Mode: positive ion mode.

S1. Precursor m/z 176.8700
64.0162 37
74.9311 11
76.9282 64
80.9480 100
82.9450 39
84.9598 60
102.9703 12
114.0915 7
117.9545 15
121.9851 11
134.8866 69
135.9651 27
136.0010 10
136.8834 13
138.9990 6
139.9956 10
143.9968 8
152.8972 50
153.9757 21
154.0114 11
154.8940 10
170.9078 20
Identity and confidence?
Likely inorganic or metal-containing ion. Confidence 0.80. Observed at 19 s.

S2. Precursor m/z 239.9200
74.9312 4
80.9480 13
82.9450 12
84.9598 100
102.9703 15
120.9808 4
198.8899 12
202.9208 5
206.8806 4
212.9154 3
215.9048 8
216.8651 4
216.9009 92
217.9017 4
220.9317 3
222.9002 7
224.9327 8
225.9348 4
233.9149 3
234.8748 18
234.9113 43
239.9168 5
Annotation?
Likely inorganic or metal-containing ion. Confidence 0.80. Observed at 19 s.

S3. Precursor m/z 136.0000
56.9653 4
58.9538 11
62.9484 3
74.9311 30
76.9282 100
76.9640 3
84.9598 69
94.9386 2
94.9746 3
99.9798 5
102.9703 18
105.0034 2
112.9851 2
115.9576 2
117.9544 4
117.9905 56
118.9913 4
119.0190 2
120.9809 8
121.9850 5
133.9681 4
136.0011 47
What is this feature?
Likely inorganic or metal-containing ion. Confidence 0.80. Observed at 20 s.

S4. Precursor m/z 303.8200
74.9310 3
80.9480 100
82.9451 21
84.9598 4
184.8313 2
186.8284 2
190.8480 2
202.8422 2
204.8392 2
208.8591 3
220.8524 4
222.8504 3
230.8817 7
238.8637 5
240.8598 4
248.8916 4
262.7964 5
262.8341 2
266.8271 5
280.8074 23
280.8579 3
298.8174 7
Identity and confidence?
Likely inorganic or metal-containing ion. Confidence 0.80. Observed at 20 s.

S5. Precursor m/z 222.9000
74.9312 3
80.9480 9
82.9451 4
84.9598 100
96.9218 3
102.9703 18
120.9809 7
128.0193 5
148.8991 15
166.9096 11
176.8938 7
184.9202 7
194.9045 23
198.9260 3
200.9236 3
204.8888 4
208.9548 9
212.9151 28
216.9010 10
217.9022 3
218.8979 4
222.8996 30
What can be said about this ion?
Likely inorganic or metal-containing ion. Confidence 0.80. Observed at 20 s.

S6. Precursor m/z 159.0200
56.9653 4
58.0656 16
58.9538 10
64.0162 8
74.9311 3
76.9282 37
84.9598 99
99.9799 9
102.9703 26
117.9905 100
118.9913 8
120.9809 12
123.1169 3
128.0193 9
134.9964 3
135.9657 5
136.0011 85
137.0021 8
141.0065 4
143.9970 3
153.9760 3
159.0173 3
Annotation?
Likely inorganic or metal-containing ion. A better scan would help confirm this. Confidence 0.78. Observed at 21 s.

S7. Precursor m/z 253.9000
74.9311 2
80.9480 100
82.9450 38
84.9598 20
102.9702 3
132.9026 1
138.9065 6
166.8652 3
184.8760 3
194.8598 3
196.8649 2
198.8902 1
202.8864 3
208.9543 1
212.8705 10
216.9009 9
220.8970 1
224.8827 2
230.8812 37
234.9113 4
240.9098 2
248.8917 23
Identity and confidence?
Likely inorganic or metal-containing ion. Confidence 0.80. Observed at 21 s.

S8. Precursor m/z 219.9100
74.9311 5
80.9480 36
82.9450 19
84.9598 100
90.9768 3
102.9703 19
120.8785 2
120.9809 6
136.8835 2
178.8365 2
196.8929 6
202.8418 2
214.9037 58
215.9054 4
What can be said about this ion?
Likely inorganic or metal-containing ion. Confidence 0.80. Observed at 21 s.

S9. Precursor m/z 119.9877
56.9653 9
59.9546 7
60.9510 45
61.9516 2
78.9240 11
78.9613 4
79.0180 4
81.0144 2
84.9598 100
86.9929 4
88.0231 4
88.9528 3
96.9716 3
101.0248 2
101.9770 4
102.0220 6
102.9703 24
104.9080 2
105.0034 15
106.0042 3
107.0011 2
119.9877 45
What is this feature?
Likely inorganic or metal-containing ion. Confidence 0.80. Observed at 22 s.

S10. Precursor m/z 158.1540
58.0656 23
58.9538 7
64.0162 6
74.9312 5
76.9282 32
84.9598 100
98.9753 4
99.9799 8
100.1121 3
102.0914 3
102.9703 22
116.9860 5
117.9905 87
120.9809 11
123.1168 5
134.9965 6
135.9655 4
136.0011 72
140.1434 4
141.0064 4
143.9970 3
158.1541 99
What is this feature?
Best ion formula, uncertain: C9H20NO+. Much of the strong signal is not assigned to this ion. Observed at 22 s.

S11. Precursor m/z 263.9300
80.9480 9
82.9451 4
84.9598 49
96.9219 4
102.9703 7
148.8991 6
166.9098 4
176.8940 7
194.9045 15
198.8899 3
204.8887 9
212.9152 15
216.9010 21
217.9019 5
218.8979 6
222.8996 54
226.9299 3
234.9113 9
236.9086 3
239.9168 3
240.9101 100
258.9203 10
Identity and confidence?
Likely inorganic or metal-containing ion. Confidence 0.80. Observed at 22 s.

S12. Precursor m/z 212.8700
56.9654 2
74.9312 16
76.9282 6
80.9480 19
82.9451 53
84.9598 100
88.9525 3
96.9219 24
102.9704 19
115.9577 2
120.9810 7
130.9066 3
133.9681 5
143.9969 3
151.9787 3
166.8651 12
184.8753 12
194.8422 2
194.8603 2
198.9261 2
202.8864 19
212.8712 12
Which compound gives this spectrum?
Likely inorganic or metal-containing ion. Confidence 0.80. Observed at 22 s.

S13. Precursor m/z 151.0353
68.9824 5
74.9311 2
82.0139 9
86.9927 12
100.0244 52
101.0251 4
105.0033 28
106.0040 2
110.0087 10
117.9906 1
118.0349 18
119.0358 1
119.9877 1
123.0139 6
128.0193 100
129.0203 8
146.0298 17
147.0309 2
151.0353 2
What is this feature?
Probably not a sample metabolite as such: magnesium adduct ion, MgC5H7N2O2+. Confidence 0.79. Observed at 23 s.

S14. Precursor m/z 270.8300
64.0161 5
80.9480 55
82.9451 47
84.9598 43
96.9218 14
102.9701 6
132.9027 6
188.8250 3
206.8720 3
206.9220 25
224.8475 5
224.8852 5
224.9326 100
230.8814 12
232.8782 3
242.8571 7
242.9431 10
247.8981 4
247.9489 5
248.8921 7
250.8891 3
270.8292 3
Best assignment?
Likely inorganic or metal-containing ion. Confidence 0.80. Observed at 23 s.

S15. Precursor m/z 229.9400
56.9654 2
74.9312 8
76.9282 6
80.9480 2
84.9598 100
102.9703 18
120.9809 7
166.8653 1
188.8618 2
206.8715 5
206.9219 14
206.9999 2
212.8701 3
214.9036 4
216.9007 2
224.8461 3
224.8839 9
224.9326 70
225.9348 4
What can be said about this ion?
Likely inorganic or metal-containing ion. Confidence 0.80. Observed at 23 s.

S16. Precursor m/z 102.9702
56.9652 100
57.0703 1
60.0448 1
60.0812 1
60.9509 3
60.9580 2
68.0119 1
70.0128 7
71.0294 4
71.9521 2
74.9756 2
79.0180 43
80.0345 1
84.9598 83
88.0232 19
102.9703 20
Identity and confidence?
Probably not a sample metabolite as such: calcium adduct ion, CaC2H2NNa+. Confidence 0.53. Observed at 23 s.

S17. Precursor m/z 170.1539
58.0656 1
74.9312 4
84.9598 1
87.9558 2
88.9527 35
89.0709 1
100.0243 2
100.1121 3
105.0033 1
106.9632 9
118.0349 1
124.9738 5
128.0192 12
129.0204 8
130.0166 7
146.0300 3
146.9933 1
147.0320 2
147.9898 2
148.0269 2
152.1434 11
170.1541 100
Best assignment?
Ion C10H20NO+, likely [M+H]+ of C10H19NO; structure open. Observed at 24 s.

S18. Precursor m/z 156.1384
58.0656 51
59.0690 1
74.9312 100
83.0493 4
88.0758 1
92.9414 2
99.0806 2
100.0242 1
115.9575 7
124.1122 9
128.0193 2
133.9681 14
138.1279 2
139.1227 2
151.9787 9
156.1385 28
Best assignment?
Tentatively Triacetonamine, CC1(C)CC(=O)CC(C)(C)N1 (C9H17NO, [M+H]+). Much of the strong signal is not assigned to this ion. Observed at 24 s.

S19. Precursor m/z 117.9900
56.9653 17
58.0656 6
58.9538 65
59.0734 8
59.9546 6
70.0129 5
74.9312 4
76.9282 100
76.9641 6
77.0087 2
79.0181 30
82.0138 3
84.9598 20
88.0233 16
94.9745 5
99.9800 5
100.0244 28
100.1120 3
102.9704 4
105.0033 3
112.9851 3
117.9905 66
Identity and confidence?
Formula: undetermined. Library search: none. Observed at 24 s.

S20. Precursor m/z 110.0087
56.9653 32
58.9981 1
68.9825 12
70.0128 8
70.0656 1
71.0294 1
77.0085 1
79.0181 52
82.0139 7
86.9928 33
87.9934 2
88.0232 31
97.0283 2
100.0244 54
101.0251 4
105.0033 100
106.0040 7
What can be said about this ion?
Probably not a sample metabolite as such: magnesium adduct ion, MgC3H4NO2+. Confidence 0.96. Observed at 24 s.

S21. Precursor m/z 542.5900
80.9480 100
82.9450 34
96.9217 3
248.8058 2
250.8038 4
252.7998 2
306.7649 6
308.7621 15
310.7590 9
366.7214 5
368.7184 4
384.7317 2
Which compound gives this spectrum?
Likely inorganic or metal-containing ion. Confidence 0.80. Observed at 25 s.

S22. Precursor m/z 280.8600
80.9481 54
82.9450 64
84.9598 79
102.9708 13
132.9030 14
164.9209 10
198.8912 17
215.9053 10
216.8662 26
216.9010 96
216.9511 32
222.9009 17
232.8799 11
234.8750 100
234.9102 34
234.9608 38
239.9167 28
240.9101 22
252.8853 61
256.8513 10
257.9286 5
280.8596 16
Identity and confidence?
Likely inorganic or metal-containing ion. Confidence 0.80. Observed at 25 s.

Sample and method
Source given for the study: environmental samples
Instrument: Q Exactive
Study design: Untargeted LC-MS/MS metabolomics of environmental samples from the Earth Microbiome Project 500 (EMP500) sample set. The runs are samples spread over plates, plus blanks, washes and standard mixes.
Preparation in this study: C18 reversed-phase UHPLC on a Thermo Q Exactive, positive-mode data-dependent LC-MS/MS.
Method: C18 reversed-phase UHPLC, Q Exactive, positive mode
Dataset: EMP 500 Metabolomics
Tags: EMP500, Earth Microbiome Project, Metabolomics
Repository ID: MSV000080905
